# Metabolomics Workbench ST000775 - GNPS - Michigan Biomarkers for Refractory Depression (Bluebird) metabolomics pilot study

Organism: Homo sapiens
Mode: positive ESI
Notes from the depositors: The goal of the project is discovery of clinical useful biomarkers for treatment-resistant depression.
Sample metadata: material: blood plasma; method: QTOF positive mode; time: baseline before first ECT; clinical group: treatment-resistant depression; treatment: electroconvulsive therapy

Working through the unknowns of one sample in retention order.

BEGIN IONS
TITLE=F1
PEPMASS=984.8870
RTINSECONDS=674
599.5011 152 C39H67O4+
601.5135 21
627.5402 19 C41H71O4+
661.6072 14
685.6119 77 C45H81O4+
687.6228 290
689.6365 38 C44H83NO4+•
967.8660 102 C63H115O6+ loss of NH3
984.8923 999 C63H118NO6+ precursor
END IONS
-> Composition C63H118NO6+; not identified further. Likely class: Glycerolipids.

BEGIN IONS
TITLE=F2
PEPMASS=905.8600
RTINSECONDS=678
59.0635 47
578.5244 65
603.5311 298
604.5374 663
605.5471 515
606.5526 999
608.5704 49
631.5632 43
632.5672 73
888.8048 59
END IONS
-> Best ion formula, uncertain: C57H113N2O5+. Another ion of the same compound would help confirm this.

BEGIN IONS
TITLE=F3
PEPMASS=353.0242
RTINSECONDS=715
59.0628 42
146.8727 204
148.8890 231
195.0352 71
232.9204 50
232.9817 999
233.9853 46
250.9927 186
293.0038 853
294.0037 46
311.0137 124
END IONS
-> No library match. No confident formula. Losses from the precursor: C2H2O to 311.0137, C2H4O2 to 293.0038.

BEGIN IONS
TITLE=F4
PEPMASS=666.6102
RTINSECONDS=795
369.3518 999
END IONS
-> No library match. Candidate ion formulas, none certain: C43H81NNaO2+ 0.13.

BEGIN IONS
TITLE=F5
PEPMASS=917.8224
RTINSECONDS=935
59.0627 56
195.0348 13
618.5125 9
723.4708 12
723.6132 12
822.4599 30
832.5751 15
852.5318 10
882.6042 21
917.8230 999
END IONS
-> Best ion formula, uncertain: C57H109N2O6+. Another ion of the same compound would help confirm this.

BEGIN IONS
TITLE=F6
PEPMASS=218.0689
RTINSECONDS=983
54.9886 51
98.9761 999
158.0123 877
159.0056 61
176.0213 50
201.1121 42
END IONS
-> Probably not a sample metabolite as such: calcium adduct ion, CaC7H16NO4+.

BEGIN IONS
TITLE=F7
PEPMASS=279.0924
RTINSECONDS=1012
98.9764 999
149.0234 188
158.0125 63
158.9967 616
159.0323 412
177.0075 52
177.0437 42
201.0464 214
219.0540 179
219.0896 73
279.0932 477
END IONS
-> Composition C18H16OP+; not identified further. Some main peaks are unassigned, so the spectrum may be mixed.

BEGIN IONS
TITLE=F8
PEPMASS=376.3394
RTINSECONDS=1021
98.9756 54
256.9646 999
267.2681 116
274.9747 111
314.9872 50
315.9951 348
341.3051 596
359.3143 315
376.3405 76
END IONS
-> Composition C21H46NO4+; not identified further. Some main peaks are unassigned, so the spectrum may be mixed.

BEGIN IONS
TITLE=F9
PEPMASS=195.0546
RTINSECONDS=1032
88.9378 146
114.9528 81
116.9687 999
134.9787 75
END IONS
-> Likely inorganic or metal-containing ion.

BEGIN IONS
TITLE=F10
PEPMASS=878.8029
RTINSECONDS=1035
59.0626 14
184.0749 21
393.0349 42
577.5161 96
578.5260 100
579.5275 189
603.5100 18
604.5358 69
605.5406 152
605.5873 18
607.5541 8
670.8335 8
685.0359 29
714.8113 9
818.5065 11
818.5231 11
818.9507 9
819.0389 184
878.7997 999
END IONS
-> Best ion formula, uncertain: C55H106NO6+. The selected precursor is its M+2 isotope peak.

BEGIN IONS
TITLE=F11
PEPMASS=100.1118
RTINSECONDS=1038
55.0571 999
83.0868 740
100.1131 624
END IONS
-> Composition C6H14N+; not identified further.

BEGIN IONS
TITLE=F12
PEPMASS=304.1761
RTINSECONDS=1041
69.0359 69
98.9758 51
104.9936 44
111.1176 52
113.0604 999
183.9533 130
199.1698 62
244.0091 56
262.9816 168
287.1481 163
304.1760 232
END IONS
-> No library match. Candidate ion formulas, none certain: C14H26NO6+ 0.65. If right, neutral C14H22O6, [M+NH4]+. Under C14H26NO6+: fragment formulas: 287.1481 C14H23O6+, 199.1698 C12H23O2+, 113.0604 C6H9O2+, 111.1176 C8H15+.

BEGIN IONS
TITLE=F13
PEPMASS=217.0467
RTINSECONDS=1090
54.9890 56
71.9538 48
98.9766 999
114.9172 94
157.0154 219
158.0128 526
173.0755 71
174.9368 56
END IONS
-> Probably not a sample metabolite as such: calcium adduct ion, CaC4H14N2O4Na+.

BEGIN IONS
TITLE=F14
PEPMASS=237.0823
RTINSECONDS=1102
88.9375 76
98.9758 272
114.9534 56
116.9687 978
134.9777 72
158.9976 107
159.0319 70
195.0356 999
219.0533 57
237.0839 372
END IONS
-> Probably not a sample metabolite as such: calcium adduct ion, CaC8H21O3S+.

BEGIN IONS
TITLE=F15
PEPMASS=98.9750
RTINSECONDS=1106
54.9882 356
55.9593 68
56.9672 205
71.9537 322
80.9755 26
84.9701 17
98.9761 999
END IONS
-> Likely inorganic or metal-containing ion.

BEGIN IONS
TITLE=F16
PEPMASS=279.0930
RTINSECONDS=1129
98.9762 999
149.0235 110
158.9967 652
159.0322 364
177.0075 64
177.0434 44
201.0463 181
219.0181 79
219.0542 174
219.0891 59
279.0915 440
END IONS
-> Composition C18H16OP+; not identified further. Some main peaks are unassigned, so the spectrum may be mixed.

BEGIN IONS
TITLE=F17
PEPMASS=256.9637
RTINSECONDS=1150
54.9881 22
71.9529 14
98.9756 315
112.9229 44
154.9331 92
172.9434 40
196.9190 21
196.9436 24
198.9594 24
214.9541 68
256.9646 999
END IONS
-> Likely inorganic or metal-containing ion.

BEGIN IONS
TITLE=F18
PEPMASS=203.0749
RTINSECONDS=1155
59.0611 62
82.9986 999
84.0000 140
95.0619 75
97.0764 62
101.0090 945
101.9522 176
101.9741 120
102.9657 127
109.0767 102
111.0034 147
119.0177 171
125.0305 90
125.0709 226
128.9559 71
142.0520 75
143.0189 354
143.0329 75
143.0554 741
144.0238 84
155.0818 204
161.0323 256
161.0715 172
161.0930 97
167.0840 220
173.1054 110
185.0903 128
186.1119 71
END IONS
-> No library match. No confident formula. Losses from the precursor: C2H4O2 to 143.0554.

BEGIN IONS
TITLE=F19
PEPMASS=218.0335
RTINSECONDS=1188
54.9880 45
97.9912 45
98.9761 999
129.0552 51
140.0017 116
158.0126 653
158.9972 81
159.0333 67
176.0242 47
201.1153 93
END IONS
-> Probably not a sample metabolite as such: calcium adduct ion, CaC6H12NO5+.

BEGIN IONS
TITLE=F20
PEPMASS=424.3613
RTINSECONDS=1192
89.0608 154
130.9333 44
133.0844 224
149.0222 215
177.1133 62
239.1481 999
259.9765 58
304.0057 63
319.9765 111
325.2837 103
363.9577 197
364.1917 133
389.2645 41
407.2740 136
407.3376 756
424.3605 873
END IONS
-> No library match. No confident formula. Losses from the precursor: NH3 to 407.3376. By mass alone: 89.0608 C4H9O2+.
